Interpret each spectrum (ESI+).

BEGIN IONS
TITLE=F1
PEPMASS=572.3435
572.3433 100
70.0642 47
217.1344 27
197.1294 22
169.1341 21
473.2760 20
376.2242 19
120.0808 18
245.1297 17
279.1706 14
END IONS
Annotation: Tentatively CC(C)CC(NC(=O)C(Cc1ccccc1)NC(=O)C1CCCN1C(=O)C1CCCN1C(=O)C(N)C(C)C)C(=O)O or a related isomer (C30H45N5O6, [M+H]+). Class: Polypeptides. Estimated probability 0.62. RT = 5.5 min.
Peak assignments: 572.3433: C30H46N5O6+ precursor; 473.2760: C25H37N4O5+; 376.2242: C20H30N3O4+; 279.1706: C15H23N2O3+; 245.1297: C14H17N2O2+; 217.1344: C13H17N2O+; 197.1294: C10H17N2O2+; 169.1341: C9H17N2O+; 70.0642: C4H8N+
Candidates for C30H45N5O6 [M+H]+, with the chance of each: CC(C)CC(NC(=O)C(Cc1ccccc1)NC(=O)C1CCCN1C(=O)C1CCCN1C(=O)C(N)C(C)C)C(=O)O (0.62); none of these (0.38)

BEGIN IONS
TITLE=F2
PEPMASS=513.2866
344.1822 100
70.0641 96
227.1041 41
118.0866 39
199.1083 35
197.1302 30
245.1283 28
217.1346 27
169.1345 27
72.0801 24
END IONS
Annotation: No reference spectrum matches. No formula scored well. Low-mass fragments fit 169.1345 C9H17N2O+, 118.0866 C5H12NO2+, 72.0801 C4H10N+. RT = 5.5 min

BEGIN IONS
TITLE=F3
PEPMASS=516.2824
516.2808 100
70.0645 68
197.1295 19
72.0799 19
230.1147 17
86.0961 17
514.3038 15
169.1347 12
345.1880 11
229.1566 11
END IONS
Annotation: Ion formula probably C26H38N5O6+. This ion alone may not settle the call. Estimated probability 0.54. RT = 5.5 min.
Peak assignments: 516.2808: C26H38N5O6+ precursor; 345.1880: C15H27N3O6+•; 230.1147: C9H16N3O4+; 197.1295: C10H17N2O2+; 169.1347: C9H17N2O+; 86.0961: C5H12N+; 72.0799: C4H10N+; 70.0645: C4H8N+

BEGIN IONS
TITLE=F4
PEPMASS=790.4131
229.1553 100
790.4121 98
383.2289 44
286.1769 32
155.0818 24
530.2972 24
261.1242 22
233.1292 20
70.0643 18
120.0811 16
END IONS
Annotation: [M+H]+ of C41H55N7O9; probably CCC(C)C(NC(=O)C1CCCN1C(=O)CNC(=O)C1CCCN1C(=O)C(Cc1ccccc1)NC(=O)C1CCCN1C(=O)C(N)Cc1ccc(O)cc1)C(=O)O or a near isomer. Estimated probability 0.73. RT = 5.5 min.
Peak assignments: 790.4121: C41H56N7O9+ precursor; 530.2972: C27H40N5O6+; 261.1242: C14H17N2O3+; 233.1292: C13H17N2O2+; 155.0818: C7H11N2O2+; 70.0643: C4H8N+
Candidates for C41H55N7O9 [M+H]+, with the chance of each: CCC(C)C(NC(=O)C1CCCN1C(=O)CNC(=O)C1CCCN1C(=O)C(Cc1ccccc1)NC(=O)C1CCCN1C(=O)C(N)Cc1ccc(O)cc1)C(=O)O (0.73); none of these (0.27)

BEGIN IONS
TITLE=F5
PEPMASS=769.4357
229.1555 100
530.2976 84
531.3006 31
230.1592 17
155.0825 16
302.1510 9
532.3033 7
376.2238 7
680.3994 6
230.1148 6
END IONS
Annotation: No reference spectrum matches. No formula scored well. RT = 5.5 min

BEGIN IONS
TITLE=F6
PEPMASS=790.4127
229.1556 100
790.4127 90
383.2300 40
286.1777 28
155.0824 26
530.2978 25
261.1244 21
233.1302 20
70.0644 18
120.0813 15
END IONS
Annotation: [M+H]+ of C41H55N7O9; probably CCC(C)C(NC(=O)C1CCCN1C(=O)CNC(=O)C1CCCN1C(=O)C(Cc1ccccc1)NC(=O)C1CCCN1C(=O)C(N)Cc1ccc(O)cc1)C(=O)O or a near isomer. Estimated probability 0.73. RT = 5.4 min.
Peak assignments: 790.4127: C41H56N7O9+ precursor; 530.2978: C27H40N5O6+; 261.1244: C14H17N2O3+; 155.0824: C7H11N2O2+; 70.0644: C4H8N+
Candidates for C41H55N7O9 [M+H]+, with the chance of each: CCC(C)C(NC(=O)C1CCCN1C(=O)CNC(=O)C1CCCN1C(=O)C(Cc1ccccc1)NC(=O)C1CCCN1C(=O)C(N)Cc1ccc(O)cc1)C(=O)O (0.73); none of these (0.27)

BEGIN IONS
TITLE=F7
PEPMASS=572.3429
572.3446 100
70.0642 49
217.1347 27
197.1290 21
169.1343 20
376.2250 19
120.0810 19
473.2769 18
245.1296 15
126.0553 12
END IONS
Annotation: The ion is C30H46N5O6+. Estimated probability 1.00. RT = 5.5 min.
Peak assignments: 572.3446: C30H46N5O6+ precursor; 473.2769: C25H37N4O5+; 245.1296: C14H17N2O2+; 217.1347: C13H17N2O+; 197.1290: C10H17N2O2+; 169.1343: C9H17N2O+; 126.0553: C6H8NO2+

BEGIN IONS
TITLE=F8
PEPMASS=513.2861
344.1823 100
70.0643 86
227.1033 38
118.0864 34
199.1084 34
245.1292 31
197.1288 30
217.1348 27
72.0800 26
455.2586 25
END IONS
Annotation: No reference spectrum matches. No formula scored well. Low-mass fragments fit 118.0864 C5H12NO2+. RT = 5.5 min

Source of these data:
Sample origin: Burkholderia
Instrument: impact
Sample: medium: LB; time: 48 h; strain: Burkholderia thailandensis E264; extract: solid-phase extraction
Title: Burkholderia trimethoprim LB
